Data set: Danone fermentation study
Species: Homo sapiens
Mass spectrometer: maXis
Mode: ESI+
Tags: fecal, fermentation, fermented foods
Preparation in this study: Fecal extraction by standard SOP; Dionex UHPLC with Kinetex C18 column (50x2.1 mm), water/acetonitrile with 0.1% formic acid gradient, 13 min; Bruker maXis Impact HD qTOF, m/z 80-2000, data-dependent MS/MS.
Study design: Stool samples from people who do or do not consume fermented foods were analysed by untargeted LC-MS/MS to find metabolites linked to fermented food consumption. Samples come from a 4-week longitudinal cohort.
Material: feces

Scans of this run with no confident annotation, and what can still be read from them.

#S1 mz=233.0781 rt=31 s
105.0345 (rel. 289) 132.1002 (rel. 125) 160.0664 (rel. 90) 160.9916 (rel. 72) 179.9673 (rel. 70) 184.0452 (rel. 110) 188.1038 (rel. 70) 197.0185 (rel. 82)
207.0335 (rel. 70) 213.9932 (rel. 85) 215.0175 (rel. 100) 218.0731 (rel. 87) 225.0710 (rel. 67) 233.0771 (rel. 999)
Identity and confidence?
Ion formula probably C11H14NaO4+. A better scan would help confirm this.

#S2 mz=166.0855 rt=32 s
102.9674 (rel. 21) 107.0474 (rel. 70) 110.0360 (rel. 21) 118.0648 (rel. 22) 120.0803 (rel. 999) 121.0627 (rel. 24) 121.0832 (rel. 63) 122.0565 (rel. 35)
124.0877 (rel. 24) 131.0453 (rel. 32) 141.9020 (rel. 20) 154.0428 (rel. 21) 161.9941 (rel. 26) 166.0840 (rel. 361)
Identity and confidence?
Likely Phenylalanine, NC(Cc1ccccc1)C(=O)O (C9H11NO2, [M+H]+). A better scan would help confirm this.
Peak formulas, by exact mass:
- 120.0803 C8H10N+ phenylalanine immonium
Ranked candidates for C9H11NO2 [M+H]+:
- 0.78 Phenylalanine, NC(Cc1ccccc1)C(=O)O
- 0.22 something else

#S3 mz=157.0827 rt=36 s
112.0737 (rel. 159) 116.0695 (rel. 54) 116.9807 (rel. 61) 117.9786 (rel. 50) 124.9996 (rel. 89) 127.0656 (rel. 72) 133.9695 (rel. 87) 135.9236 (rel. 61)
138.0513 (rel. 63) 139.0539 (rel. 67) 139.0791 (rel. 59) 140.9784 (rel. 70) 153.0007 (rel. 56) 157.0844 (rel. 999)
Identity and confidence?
Small ions: 116.0695 C5H10NO2+. No formula scored well. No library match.

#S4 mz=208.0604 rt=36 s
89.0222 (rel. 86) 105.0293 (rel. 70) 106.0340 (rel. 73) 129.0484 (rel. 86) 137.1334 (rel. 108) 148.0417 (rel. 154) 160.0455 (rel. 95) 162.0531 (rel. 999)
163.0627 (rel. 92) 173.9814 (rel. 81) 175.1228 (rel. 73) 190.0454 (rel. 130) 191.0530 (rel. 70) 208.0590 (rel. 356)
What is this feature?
Ion formula probably C10H10NO4+.

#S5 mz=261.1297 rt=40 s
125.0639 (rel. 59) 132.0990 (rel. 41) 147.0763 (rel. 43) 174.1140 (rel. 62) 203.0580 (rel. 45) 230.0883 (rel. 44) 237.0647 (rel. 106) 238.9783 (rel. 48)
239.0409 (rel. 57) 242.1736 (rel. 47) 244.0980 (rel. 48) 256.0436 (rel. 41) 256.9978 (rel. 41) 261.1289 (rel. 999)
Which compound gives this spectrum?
Losses from the precursor: CH5N to 230.0883. No formula scored well. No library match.

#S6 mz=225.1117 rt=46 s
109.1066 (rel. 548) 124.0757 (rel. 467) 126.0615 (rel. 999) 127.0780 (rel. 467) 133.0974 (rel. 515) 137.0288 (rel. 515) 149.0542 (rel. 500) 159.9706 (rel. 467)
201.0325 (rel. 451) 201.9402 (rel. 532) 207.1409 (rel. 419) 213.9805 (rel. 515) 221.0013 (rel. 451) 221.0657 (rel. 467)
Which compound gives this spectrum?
Ion formula probably C12H17O4+. The call may need more than this one scan. Much of the strong signal is not assigned to this ion.

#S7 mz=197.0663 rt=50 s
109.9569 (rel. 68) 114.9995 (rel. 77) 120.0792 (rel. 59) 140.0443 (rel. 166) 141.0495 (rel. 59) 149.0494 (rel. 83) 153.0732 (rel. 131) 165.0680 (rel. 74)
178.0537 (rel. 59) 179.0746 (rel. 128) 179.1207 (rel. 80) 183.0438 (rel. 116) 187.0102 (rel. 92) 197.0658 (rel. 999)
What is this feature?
Composition C7H9N4O3+; not identified further. A better scan would help confirm this.

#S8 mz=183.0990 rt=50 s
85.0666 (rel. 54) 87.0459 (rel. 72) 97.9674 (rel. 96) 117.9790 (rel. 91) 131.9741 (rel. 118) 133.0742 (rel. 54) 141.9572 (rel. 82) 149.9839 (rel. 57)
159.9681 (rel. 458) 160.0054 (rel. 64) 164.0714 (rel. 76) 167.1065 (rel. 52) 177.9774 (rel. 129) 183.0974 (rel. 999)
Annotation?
Reads as inorganic or metal-containing ion. A better scan would help confirm this.

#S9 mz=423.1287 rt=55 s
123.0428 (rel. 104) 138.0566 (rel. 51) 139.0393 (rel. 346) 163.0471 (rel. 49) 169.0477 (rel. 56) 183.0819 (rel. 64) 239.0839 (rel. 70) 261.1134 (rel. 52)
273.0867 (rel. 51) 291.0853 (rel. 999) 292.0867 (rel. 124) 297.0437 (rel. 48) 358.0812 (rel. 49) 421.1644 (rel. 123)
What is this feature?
[M+H]+ of C20H22O10; a weak lead is Oc1ccc(C2Oc3cc(OC4OCC(O)C(O)C4O)cc(O)c3CC2O)cc1O or something close to it.
Peak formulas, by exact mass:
- 139.0393 C7H7O3+
- 239.0839 C19H11+
- 291.0853 C15H15O6+
Ranked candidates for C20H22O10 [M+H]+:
- 0.32 Oc1ccc(C2Oc3cc(OC4OCC(O)C(O)C4O)cc(O)c3CC2O)cc1O
- 0.08 OCC1OC(Oc2cc(O)c3c(c2)OC(c2ccc(O)c(O)c2)C(O)C3)C(O)C1O
- 0.06 OCC1OC(OC2Cc3c(O)cc(O)cc3OC2c2ccc(O)c(O)c2)C(O)C1O
- 0.04 Oc1cc(O)c2c(c1)OC(c1ccc(O)c(O)c1)C(OC1OCC(O)C(O)C1O)C2
- 0.50 something else

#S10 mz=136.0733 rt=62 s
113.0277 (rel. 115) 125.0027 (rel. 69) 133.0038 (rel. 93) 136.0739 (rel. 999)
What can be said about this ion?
Ion formula probably C6H11NNaO+.

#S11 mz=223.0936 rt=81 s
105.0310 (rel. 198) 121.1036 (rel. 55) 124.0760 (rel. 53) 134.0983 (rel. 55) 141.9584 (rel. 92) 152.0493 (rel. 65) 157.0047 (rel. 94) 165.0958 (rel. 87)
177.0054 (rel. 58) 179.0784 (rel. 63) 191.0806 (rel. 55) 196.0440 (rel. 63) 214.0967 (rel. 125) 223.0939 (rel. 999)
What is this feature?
Ion formula probably C10H16NaO4+. A better scan would help confirm this.

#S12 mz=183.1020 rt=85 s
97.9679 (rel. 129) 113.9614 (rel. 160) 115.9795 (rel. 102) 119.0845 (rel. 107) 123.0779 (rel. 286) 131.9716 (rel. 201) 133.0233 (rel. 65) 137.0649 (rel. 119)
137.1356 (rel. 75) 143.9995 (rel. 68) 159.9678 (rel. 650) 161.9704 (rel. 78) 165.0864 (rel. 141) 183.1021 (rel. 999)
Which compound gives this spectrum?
Composition C10H15O3+; not identified further. A better scan would help confirm this. Much of the strong signal is not assigned to this ion.

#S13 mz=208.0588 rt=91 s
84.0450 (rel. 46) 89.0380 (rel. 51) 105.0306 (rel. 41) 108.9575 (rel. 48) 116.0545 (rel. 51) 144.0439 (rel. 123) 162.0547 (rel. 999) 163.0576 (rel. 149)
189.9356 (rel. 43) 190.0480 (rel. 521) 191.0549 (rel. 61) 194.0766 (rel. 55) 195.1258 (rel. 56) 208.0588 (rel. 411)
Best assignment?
Losses from the precursor: H2O to 190.0480. Small ions: 89.0380 C7H5+. No formula scored well. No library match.

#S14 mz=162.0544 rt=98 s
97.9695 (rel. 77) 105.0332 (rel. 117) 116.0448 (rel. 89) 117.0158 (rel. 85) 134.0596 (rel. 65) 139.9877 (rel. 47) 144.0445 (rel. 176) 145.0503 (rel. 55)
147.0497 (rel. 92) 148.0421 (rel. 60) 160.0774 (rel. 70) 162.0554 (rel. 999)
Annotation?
Likely formula C9H7NO2 ([M+H]+, ion C9H8NO2+).

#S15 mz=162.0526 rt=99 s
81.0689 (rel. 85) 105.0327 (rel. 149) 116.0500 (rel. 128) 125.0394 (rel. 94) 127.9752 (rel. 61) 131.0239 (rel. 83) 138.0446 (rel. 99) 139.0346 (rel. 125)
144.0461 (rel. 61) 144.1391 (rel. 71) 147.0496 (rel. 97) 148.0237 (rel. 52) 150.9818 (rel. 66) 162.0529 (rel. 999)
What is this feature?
Tentatively Ethyl 1H-pyrrole-2-carboxylate, CCOC(=O)c1ccc[nH]1 (C7H9NO2, [M+Na]+).

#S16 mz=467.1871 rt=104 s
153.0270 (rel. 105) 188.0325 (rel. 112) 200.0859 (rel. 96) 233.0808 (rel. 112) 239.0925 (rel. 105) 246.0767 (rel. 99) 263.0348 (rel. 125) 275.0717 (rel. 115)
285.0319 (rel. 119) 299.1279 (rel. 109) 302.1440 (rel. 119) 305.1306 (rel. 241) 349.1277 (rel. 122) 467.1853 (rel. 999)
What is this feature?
Ion formula probably C21H32NaO10+. A better scan would help confirm this.

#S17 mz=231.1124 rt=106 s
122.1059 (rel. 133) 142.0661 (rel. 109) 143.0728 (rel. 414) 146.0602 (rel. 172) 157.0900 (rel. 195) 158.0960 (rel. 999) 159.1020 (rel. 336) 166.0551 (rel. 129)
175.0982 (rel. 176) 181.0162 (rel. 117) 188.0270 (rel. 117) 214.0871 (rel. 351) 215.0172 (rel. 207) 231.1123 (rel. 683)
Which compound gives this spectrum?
Likely formula C13H14N2O2 ([M+H]+, ion C13H15N2O2+).
Peak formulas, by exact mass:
- 143.0728 C10H9N+•
- 146.0602 C9H8NO+
- 158.0960 C11H12N+
- 175.0982 C11H13NO+•
- 214.0871 C13H12NO2+
- 231.1123 C13H15N2O2+ precursor
Ranked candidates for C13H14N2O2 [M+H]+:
- 0.20 Tetrahydroharman-3-carboxylic acid, CC1NC(C(=O)O)Cc2c1[nH]c1ccccc21
- 0.80 something else

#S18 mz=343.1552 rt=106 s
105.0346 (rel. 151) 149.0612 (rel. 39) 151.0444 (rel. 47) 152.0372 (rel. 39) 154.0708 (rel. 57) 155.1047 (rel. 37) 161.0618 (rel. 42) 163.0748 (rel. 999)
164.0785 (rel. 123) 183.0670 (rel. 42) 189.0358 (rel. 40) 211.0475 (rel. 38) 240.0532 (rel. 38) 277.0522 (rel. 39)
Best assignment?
[M+H]+ of C20H22O5; a weak lead is Di(propylene glycol) dibenzoate, CC(COCC(C)OC(=O)c1ccccc1)OC(=O)c1ccccc1 or something close to it. A better scan would help confirm this.
Peak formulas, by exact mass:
- 163.0748 C10H11O2+
Ranked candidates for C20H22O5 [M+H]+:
- 0.39 Di(propylene glycol) dibenzoate, CC(COCC(C)OC(=O)c1ccccc1)OC(=O)c1ccccc1
- 0.08 2-(2-benzoyloxypropoxy)propyl benzoate, CC(COC(=O)c1ccccc1)OCC(C)OC(=O)c1ccccc1
- 0.07 3-(3-benzoyloxypropoxy)propyl benzoate, O=C(OCCCOCCCOC(=O)c1ccccc1)c1ccccc1
- 0.46 something else

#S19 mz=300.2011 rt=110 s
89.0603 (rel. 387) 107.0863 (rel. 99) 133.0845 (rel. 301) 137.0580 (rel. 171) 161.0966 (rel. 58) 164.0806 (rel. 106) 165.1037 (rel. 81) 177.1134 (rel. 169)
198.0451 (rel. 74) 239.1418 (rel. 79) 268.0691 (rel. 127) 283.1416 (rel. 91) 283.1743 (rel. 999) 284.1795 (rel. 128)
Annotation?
Tentatively Hexaethylene glycol, OCCOCCOCCOCCOCCOCCO (C12H26O7, [M+NH4]+).
Peak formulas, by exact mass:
- 89.0603 C4H9O2+
- 107.0863 C8H11+
- 161.0966 C11H13O+
- 283.1743 C12H27O7+
Ranked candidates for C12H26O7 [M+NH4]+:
- 0.58 Hexaethylene glycol, OCCOCCOCCOCCOCCOCCO
- 0.42 something else

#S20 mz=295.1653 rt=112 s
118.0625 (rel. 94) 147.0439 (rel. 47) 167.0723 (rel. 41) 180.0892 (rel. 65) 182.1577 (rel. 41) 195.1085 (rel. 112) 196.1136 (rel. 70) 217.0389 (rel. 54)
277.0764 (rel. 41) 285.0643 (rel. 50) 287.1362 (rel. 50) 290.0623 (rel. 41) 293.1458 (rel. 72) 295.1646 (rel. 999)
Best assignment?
Ion formula probably C15H23N2O4+. A better scan would help confirm this.

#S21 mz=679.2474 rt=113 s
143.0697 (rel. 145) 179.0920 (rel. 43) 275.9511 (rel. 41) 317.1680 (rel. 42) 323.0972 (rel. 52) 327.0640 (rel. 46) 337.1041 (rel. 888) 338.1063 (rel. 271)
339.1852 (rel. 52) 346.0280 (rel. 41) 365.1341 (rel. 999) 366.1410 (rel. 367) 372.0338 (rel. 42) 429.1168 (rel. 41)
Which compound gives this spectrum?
Ion formula probably C35H35N8O5S+. A better scan would help confirm this.
Peak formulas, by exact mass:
- 143.0697 C7H11O3+
Ranked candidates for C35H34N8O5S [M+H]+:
- 0.19 [C-]#[N+]C(=Cc1cc2c(s1)-c1ccc(N(C)CCOC(=O)NCc3ccc(COc4nc(N)nc5nc[nH]c45)cc3)cc1C2(C)C)C(=O)OC
- 0.10 COC(=O)C(C#N)=Cc1cc2c(s1)-c1ccc(N(C)CCOC(=O)NCc3ccc(COc4nc(N)nc5nc[nH]c45)cc3)cc1C2(C)C
- 0.71 something else

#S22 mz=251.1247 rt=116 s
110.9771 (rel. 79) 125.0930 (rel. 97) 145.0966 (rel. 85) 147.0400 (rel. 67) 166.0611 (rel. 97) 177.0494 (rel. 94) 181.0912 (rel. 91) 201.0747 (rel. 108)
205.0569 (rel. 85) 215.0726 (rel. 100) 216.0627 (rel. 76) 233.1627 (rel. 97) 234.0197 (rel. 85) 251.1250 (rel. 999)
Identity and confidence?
Ion formula probably C12H20NaO4+. A better scan would help confirm this.

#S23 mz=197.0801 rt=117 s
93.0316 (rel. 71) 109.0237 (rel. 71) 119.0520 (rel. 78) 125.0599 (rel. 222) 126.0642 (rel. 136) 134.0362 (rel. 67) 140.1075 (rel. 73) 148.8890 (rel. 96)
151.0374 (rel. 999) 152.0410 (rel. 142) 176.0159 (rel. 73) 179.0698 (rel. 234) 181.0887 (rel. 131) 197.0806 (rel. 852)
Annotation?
Composition C10H13O4+; not identified further. A better scan would help confirm this. Much of the strong signal is not assigned to this ion.

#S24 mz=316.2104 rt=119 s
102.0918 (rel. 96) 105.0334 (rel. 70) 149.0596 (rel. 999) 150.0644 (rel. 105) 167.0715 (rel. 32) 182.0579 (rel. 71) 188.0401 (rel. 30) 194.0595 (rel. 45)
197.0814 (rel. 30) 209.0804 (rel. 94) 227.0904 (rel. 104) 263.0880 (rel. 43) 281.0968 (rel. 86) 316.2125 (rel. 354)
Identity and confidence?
Ion formula probably C16H30NO5+. A better scan would help confirm this.
Peak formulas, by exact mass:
- 102.0918 C5H12NO+
- 105.0334 C7H5O+
- 149.0596 C9H9O2+
- 316.2125 C16H30NO5+ precursor

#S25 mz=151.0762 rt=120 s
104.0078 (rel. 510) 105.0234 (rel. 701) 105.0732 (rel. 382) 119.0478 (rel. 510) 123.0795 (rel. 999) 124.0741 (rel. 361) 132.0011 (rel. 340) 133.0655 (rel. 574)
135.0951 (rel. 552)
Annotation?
Composition C9H11O2+; not identified further. A better scan would help confirm this.

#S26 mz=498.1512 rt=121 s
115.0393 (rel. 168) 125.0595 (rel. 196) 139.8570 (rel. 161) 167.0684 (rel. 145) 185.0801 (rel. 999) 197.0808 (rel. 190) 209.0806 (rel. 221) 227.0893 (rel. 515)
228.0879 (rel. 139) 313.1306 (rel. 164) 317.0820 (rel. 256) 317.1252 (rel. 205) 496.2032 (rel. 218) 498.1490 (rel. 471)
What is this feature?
Small ions: 115.0393 C5H7O3+. No formula scored well. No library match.

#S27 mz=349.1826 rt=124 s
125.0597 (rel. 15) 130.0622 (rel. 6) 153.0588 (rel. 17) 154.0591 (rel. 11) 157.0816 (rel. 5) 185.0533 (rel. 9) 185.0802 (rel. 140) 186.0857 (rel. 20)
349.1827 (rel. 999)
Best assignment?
Likely heptaethylene glycol, OCCOCCOCCOCCOCCOCCOCCO or a close isomer (C14H30O8, [M+Na]+). This ion alone may not settle the call.
Peak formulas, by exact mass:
- 125.0597 C7H9O2+
- 185.0802 C9H13O4+
- 349.1827 C14H30NaO8+ precursor

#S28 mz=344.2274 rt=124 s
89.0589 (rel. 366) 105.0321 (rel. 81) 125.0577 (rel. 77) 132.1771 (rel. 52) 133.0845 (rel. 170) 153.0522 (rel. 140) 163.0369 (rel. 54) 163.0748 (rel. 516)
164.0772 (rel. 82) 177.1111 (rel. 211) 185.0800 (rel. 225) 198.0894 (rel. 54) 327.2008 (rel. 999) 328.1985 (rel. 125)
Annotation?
Tentatively heptaethylene glycol, OCCOCCOCCOCCOCCOCCOCCO (C14H30O8, [M+NH4]+). A better scan would help confirm this.
Peak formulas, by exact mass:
- 89.0589 C4H9O2+
- 163.0748 C10H11O2+
- 177.1111 C8H17O4+
- 185.0800 C9H13O4+
- 327.2008 C14H31O8+
Ranked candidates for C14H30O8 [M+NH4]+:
- 0.52 heptaethylene glycol, OCCOCCOCCOCCOCCOCCOCCO
- 0.48 something else

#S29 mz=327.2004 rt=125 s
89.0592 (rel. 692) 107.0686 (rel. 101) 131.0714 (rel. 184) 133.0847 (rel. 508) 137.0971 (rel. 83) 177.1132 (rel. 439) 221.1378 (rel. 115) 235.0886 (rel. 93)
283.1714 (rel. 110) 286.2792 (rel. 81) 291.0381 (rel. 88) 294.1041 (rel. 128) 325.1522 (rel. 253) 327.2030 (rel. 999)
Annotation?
Tentatively heptaethylene glycol, OCCOCCOCCOCCOCCOCCOCCO (C14H30O8, [M+H]+).
